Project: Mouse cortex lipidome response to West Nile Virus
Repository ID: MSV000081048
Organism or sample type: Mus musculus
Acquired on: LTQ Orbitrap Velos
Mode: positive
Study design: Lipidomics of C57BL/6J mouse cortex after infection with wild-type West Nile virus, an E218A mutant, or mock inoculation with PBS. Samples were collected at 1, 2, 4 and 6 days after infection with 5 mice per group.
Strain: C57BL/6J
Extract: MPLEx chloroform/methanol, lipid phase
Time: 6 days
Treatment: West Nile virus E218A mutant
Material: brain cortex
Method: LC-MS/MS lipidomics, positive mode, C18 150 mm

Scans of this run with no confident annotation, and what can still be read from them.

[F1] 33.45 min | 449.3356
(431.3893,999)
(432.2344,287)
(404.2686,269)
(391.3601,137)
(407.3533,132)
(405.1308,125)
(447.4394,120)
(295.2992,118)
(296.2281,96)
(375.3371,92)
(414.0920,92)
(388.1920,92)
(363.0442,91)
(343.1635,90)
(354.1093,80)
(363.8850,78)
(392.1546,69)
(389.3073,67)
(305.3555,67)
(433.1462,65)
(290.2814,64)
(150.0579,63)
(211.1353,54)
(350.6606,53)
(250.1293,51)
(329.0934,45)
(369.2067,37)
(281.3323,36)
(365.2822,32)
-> Best ion formula, uncertain: C26H45N2O4+. A better scan would help confirm this.

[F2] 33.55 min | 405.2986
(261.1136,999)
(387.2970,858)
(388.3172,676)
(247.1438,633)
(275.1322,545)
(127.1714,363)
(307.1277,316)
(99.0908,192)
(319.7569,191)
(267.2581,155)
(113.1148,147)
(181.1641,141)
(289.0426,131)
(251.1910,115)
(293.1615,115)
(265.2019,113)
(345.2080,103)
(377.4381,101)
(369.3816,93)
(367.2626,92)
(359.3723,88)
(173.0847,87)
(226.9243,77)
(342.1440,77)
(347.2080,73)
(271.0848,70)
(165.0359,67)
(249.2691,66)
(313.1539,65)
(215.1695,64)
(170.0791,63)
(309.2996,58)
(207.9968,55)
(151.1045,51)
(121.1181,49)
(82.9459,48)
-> Best ion formula, uncertain: C25H41O4+. A better scan would help confirm this. Much of the strong signal is not assigned to this ion.

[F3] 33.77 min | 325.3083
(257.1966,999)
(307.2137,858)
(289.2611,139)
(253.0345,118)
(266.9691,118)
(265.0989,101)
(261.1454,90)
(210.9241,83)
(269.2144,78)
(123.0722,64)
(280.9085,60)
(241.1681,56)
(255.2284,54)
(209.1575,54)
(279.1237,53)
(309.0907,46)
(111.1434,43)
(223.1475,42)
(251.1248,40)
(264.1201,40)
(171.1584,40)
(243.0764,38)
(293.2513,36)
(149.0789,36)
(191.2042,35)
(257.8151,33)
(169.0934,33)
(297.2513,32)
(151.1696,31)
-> Best ion formula, uncertain: C21H41O2+. A better scan would help confirm this. Much of the strong signal is not assigned to this ion.

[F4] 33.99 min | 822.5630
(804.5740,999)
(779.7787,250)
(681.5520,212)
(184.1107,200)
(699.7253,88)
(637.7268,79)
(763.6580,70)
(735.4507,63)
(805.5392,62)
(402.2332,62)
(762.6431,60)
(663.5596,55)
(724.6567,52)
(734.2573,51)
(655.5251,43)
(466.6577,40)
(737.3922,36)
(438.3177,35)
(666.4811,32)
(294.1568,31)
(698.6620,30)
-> Best ion formula, uncertain: C46H81NO9P+. A better scan would help confirm this. Much of the strong signal is not assigned to this ion.

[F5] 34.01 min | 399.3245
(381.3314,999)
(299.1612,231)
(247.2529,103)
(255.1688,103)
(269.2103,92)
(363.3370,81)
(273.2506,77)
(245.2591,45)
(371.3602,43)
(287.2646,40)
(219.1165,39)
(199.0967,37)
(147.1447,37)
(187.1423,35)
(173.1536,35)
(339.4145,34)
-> Best ion formula, uncertain: C27H43O2+. A better scan would help confirm this. Much of the strong signal is not assigned to this ion.

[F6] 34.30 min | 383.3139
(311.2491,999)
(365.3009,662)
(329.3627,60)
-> The ion is C23H43O4+. A better scan would help confirm this. Much of the strong signal is not assigned to this ion.

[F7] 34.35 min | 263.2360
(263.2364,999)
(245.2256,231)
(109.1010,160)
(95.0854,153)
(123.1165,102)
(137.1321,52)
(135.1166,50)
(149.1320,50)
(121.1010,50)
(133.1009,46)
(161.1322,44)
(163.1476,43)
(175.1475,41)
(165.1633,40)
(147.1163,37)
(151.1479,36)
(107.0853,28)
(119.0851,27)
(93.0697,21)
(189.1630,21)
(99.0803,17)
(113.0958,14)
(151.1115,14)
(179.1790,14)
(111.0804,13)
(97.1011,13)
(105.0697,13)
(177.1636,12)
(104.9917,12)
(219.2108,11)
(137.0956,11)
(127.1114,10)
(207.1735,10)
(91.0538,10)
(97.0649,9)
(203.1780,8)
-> The ion is C18H31O+. Class: Fatty Acyls. (p = 1.00).
Assigned peaks: m/z 91.0538 C7H7+ | m/z 93.0697 C7H9+ | m/z 95.0854 C7H11+ | m/z 97.1011 C7H13+ | m/z 99.0803 C6H11O+ | m/z 105.0697 C8H9+ | m/z 107.0853 C8H11+ | m/z 109.1010 C8H13+ | m/z 111.0804 C7H11O+ | m/z 113.0958 C7H13O+ | m/z 119.0851 C9H11+ | m/z 121.1010 C9H13+ | m/z 123.1165 C9H15+ | m/z 127.1114 C8H15O+ | m/z 133.1009 C10H13+ | m/z 135.1166 C10H15+ | m/z 137.0956 C9H13O+ | m/z 137.1321 C10H17+ | m/z 147.1163 C11H15+ | m/z 149.1320 C11H17+ | m/z 151.1115 C10H15O+ | m/z 151.1479 C11H19+ | m/z 161.1322 C12H17+ | m/z 163.1476 C12H19+ | m/z 165.1633 C12H21+ loss of C6H10O | m/z 175.1475 C13H19+ loss of C5H12O | m/z 177.1636 C13H21+ loss of C5H10O | m/z 179.1790 C13H23+ loss of C5H8O | m/z 189.1630 C14H21+ loss of C4H10O | m/z 207.1735 C14H23O+ loss of C4H8 | m/z 219.2108 C16H27+ loss of C2H4O | m/z 245.2256 C18H29+ loss of H2O | m/z 263.2364 C18H31O+ (precursor)

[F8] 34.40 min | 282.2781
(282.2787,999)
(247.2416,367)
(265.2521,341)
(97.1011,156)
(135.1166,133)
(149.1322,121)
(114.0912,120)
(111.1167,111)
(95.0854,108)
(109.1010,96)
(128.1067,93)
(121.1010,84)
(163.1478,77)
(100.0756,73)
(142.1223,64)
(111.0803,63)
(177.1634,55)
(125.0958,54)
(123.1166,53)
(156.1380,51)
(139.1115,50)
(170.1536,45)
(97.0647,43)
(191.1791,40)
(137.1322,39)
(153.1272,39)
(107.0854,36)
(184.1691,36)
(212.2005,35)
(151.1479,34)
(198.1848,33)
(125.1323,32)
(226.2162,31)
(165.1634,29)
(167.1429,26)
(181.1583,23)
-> A weak lead: FA 18:1 amide, C18H35NO, [M+H]+. (p = 0.53).
Assigned peaks: m/z 95.0854 C7H11+ | m/z 97.0647 C6H9O+ | m/z 97.1011 C7H13+ | m/z 100.0756 C5H10NO+ | m/z 107.0854 C8H11+ | m/z 109.1010 C8H13+ | m/z 111.0803 C7H11O+ | m/z 111.1167 C8H15+ | m/z 114.0912 C6H12NO+ | m/z 121.1010 C9H13+ | m/z 123.1166 C9H15+ | m/z 125.0958 C8H13O+ | m/z 125.1323 C9H17+ | m/z 128.1067 C7H14NO+ | m/z 135.1166 C10H15+ | m/z 137.1322 C10H17+ | m/z 139.1115 C9H15O+ | m/z 142.1223 C8H16NO+ | m/z 149.1322 C11H17+ | m/z 151.1479 C11H19+ | m/z 153.1272 C10H17O+ | m/z 156.1380 C9H18NO+ | m/z 165.1634 C12H21+ | m/z 167.1429 C11H19O+ | m/z 170.1536 C10H20NO+ | m/z 181.1583 C12H21O+ | m/z 184.1691 C11H22NO+ loss of C7H14 | m/z 198.1848 C12H24NO+ loss of C6H12 | m/z 212.2005 C13H26NO+ loss of C5H10 | m/z 226.2162 C14H28NO+ loss of C4H8 | m/z 247.2416 C18H31+ loss of H2O + NH3 | m/z 265.2521 C18H33O+ loss of NH3 | m/z 282.2787 C18H36NO+ (precursor)

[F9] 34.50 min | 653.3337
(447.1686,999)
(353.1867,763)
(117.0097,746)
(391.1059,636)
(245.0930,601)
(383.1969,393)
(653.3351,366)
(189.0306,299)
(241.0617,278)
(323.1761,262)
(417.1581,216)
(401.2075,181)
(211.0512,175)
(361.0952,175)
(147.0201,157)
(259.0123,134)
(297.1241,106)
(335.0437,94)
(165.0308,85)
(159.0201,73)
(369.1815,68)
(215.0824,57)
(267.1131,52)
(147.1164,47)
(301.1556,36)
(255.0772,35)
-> Best ion formula, uncertain: C34H55O8P2+. (p = 0.57).
Assigned peaks: m/z 147.0201 C5H8O3P+ | m/z 147.1164 C11H15+ | m/z 159.0201 C6H8O3P+ | m/z 165.0308 C5H10O4P+ | m/z 189.0306 C7H10O4P+ | m/z 211.0512 C10H12O3P+ | m/z 215.0824 C10H16O3P+ | m/z 241.0617 C11H14O4P+ | m/z 245.0930 C11H18O4P+ | m/z 259.0123 C6H13O7P2+ | m/z 267.1131 C14H20O3P+ | m/z 297.1241 C15H22O4P+ | m/z 323.1761 C18H28O3P+ | m/z 335.0437 C12H17O7P2+ | m/z 353.1867 C19H30O4P+ | m/z 361.0952 C15H23O6P2+ | m/z 369.1815 C19H30O5P+ | m/z 383.1969 C20H32O5P+ | m/z 391.1059 C16H25O7P2+ | m/z 417.1581 C19H31O6P2+ | m/z 447.1686 C20H33O7P2+ | m/z 653.3351 C34H55O8P2+ (precursor)

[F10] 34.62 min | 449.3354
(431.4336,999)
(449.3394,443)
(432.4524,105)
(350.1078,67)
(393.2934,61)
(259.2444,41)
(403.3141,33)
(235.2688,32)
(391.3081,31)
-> Best ion formula, uncertain: C26H45N2O4+. A better scan would help confirm this. Much of the strong signal is not assigned to this ion.

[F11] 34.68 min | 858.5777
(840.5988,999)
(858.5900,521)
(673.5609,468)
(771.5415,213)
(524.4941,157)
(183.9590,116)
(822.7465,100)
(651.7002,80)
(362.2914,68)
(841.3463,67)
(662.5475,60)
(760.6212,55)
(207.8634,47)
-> Best ion formula, uncertain: C46H85NO11P+. A better scan would help confirm this.

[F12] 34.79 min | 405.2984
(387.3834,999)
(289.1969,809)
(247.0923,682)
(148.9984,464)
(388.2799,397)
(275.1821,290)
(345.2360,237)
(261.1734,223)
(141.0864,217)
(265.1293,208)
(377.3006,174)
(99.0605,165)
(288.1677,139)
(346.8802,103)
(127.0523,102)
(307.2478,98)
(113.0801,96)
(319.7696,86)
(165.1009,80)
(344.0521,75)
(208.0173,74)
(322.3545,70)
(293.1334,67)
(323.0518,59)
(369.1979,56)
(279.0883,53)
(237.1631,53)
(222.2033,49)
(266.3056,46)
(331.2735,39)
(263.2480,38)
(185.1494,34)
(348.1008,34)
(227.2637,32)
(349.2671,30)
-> Best ion formula, uncertain: C25H41O4+. A better scan would help confirm this. Much of the strong signal is not assigned to this ion.

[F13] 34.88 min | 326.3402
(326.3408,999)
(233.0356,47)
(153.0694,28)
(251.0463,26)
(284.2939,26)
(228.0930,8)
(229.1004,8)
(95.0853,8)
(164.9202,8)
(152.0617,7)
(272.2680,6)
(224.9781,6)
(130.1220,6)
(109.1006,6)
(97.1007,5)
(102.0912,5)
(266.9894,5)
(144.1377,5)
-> Best ion formula, uncertain: C21H44NO+. A better scan would help confirm this.

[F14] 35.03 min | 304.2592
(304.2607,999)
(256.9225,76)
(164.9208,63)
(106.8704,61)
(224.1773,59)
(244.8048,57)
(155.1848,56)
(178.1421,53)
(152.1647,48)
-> The ion is C18H35NNaO+. Another ion of the same compound would help confirm this.

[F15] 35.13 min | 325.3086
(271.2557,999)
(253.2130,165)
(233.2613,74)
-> The ion is C21H41O2+. A better scan would help confirm this. Much of the strong signal is not assigned to this ion.

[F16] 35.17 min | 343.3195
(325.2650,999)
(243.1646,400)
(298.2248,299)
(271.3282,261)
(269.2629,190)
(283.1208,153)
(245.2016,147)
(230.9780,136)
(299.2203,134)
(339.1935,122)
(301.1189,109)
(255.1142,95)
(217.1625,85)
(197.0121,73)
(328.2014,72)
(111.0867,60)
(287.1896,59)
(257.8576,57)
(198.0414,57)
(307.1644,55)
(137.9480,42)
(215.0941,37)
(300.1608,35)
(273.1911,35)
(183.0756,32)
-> Best ion formula, uncertain: C21H43O3+. Much of the strong signal is not assigned to this ion.
